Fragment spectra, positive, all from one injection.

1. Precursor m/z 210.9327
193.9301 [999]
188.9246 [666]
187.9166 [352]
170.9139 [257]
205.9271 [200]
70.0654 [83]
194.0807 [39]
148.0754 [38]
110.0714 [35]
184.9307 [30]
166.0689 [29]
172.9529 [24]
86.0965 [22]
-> Reads as inorganic or metal-containing ion. It comes off at 0.4 min.

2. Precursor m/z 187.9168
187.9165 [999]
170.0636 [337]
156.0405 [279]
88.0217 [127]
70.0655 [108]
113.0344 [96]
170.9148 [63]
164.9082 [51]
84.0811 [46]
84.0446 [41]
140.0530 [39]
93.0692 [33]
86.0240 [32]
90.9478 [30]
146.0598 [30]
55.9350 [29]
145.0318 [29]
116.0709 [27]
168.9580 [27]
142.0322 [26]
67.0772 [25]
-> No confident match or formula. It comes off at 0.4 min.

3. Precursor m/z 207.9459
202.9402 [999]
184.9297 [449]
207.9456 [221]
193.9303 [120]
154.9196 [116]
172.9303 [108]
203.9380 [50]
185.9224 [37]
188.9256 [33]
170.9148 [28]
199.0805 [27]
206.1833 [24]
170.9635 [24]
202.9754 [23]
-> Reads as inorganic or metal-containing ion. It comes off at 0.4 min.

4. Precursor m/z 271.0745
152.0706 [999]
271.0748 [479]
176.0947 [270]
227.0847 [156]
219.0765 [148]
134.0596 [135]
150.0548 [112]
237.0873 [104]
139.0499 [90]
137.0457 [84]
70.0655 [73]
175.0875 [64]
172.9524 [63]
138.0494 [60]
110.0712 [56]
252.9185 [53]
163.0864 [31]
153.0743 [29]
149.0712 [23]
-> [M+H]+ of C11H14N2O4S; best candidate, uncertain: Cc1ncc(CO)c(C2NC(C(=O)O)CS2)c1O. It comes off at 0.4 min.
Candidates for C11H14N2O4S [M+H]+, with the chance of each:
- Cc1ncc(CO)c(C2NC(C(=O)O)CS2)c1O, p=53%
- Cc1ncc(CO)c(C=NC(CS)C(=O)O)c1O (in silico), p=7%
- something else, p=40%
Annotated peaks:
- 271.0748: precursor
- 237.0873: C11H13N2O4+
- 227.0847: C10H15N2O2S+
- 219.0765: C11H11N2O3+
- 176.0947: C10H12N2O+•
- 175.0875: C10H11N2O+
- 152.0706: C8H10NO2+
- 150.0548: C8H8NO2+
- 139.0499: C6H7N2O2+
- 134.0596: C8H8NO+
- 70.0655: C4H8N+

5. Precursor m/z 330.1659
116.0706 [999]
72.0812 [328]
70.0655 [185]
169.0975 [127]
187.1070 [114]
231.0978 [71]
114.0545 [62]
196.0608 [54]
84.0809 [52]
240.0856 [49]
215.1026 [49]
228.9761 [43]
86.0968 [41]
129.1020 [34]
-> Likely Val-Asp-Pro, CC(C)C(N)C(=O)NC(CC(=O)O)C(=O)N1CCCC1C(=O)O or a close isomer (C14H23N3O6, [M+H]+). Class: Carboxylic acids and derivatives. It comes off at 0.4 min.
Candidates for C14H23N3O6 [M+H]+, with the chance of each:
- Val-Asp-Pro, CC(C)C(N)C(=O)NC(CC(=O)O)C(=O)N1CCCC1C(=O)O, p=77%
- something else, p=23%
Annotated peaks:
- 231.0978: C9H15N2O5+
- 215.1026: C9H15N2O4+
- 196.0608: C9H10NO4+
- 187.1070: C8H15N2O3+
- 169.0975: C8H13N2O2+
- 116.0706: C5H10NO2+
- 114.0545: C5H8NO2+
- 86.0968: C5H12N+
- 84.0809: C5H10N+
- 72.0812: C4H10N+
- 70.0655: C4H8N+

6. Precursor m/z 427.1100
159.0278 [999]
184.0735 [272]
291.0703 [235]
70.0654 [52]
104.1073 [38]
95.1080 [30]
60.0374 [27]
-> Tentative formulas, best first: C16H19N4O10+ (score 0.64, explains 88%). Top candidate: [M+H]+ of C16H18N4O10. Fragments with one fitting formula: 70.0654 C4H8N+. It comes off at 0.4 min.

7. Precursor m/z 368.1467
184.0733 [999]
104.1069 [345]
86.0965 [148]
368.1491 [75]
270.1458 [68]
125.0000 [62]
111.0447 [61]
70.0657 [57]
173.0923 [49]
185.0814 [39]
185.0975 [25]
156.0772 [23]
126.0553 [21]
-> Ion formula probably C14H27NO8P+. This ion alone may not settle the call. It comes off at 0.4 min.
Annotated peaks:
- 368.1491: precursor
- 270.1458: C10H25NO5P+
- 184.0733: C5H15NO4P+
- 125.0000: C2H6O4P+
- 111.0447: C6H7O2+
- 104.1069: C5H14NO+
- 86.0965: C5H12N+
- 70.0657: C4H8N+

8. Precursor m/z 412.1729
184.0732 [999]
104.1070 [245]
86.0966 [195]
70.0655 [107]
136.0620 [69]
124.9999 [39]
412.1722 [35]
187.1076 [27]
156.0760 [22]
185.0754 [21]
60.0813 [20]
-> A weak lead: LPC 8:2;O2, C16H30NO9P, [M+H]+. It comes off at 0.4 min.
Annotated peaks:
- 412.1722: precursor
- 184.0732: C5H15NO4P+
- 104.1070: C5H14NO+
- 86.0966: C5H12N+
- 70.0655: C4H8N+

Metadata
Organism or sample type: Mus musculus
Acquired on: Q Exactive
Preparation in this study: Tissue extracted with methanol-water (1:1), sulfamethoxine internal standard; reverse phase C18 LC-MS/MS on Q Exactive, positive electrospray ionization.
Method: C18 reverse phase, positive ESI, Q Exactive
Material: kidney
Extract: methanol-water (1:1)
Sex: female
Title: ABX 3D Mouse Plates 17-21
